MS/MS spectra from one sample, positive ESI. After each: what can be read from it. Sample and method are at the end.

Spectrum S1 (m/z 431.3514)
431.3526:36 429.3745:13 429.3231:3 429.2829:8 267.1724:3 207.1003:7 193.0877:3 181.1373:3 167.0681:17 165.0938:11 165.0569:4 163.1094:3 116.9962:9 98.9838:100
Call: Best ion formula, uncertain: C28H47O3+. This scan alone may not settle the call. Much of the strong signal is not assigned to this ion. tR 546 s.

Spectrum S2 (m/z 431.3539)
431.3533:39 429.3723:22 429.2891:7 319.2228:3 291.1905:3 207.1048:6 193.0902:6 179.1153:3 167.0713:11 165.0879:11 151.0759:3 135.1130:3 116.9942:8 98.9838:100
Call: Best ion formula, uncertain: C28H47O3+. This scan alone may not settle the call. Much of the strong signal is not assigned to this ion. tR 546 s.

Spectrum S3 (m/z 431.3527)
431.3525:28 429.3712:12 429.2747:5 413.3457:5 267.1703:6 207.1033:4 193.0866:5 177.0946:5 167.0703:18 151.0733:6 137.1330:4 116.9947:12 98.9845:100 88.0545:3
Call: Best ion formula, uncertain: C28H47O3+. This scan alone may not settle the call. Much of the strong signal is not assigned to this ion. tR 547 s.

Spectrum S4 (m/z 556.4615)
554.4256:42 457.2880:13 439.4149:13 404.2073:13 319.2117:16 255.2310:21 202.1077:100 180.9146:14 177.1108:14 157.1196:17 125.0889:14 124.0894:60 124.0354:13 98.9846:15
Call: Not annotated. tR 547 s.

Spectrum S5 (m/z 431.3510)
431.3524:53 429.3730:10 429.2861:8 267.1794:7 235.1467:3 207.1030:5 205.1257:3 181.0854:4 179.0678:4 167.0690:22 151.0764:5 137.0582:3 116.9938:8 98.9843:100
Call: Best ion formula, uncertain: C28H47O3+. This scan alone may not settle the call. Much of the strong signal is not assigned to this ion. tR 548 s.

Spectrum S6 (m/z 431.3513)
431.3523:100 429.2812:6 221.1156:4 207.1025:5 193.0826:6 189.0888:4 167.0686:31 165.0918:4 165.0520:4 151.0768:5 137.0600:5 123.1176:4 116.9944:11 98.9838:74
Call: Best ion formula, uncertain: C28H47O3+. This scan alone may not settle the call. Much of the strong signal is not assigned to this ion. tR 551 s.

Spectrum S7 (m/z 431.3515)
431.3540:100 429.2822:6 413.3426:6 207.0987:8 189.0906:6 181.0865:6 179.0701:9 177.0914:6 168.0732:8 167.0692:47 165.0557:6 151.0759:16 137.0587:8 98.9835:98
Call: Best ion formula, uncertain: C28H47O3+. This scan alone may not settle the call. tR 551 s.

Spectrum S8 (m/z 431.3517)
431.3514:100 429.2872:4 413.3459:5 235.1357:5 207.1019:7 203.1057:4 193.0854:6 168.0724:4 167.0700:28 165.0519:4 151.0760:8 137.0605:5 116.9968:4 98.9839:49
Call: Best ion formula, uncertain: C28H47O3+. This scan alone may not settle the call. tR 552 s.

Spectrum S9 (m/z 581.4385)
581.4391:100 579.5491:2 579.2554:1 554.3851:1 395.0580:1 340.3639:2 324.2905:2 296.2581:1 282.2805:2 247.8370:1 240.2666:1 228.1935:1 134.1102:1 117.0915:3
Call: Best ion formula, uncertain: C32H62NaO7+. Another ion of the same compound would help confirm this. tR 552 s.

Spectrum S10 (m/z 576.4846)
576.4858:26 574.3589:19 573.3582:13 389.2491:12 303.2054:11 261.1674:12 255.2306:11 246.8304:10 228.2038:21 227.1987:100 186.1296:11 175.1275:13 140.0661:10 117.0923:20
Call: Best ion formula, uncertain: C32H66NO7+. Another ion of the same compound would help confirm this. tR 553 s.

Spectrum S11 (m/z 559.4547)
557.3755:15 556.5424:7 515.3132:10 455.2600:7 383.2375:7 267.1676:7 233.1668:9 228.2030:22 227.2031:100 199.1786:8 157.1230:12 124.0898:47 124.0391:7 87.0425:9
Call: Ion formula C32H63O7+; adduct and structure open. This scan alone may not settle the call. Much of the strong signal is not assigned to this ion. tR 553 s.

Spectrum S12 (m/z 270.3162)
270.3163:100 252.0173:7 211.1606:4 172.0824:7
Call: Best ion formula, uncertain: C18H40N+. This scan alone may not settle the call. tR 556 s.

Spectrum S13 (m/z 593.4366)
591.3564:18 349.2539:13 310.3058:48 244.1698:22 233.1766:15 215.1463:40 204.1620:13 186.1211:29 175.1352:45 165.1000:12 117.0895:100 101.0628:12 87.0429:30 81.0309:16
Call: Best ion formula, uncertain: C30H61N2O9+. This scan alone may not settle the call. Much of the strong signal is not assigned to this ion. tR 558 s.

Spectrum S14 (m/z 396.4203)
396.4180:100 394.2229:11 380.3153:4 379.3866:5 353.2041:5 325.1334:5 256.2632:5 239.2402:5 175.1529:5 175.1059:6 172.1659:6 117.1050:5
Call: Best ion formula, uncertain: C26H54NO+. This scan alone may not settle the call. tR 563 s.

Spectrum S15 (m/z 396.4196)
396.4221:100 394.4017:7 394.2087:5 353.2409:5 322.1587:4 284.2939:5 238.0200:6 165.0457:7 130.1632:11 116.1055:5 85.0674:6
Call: Best ion formula, uncertain: C26H54NO+. tR 564 s.

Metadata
Species: Homo sapiens
Instrument: maXis impact HD
Preparation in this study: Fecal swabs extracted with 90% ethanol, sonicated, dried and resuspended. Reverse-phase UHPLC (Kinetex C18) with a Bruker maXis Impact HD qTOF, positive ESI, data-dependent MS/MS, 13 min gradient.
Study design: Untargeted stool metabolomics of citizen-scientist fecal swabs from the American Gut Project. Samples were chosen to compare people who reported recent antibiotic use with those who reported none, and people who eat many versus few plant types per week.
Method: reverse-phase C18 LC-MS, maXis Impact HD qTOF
Extract: 90% ethanol-water
Material: stool (fecal swab)
Project: American Gut Phase 1 - Metabolomics
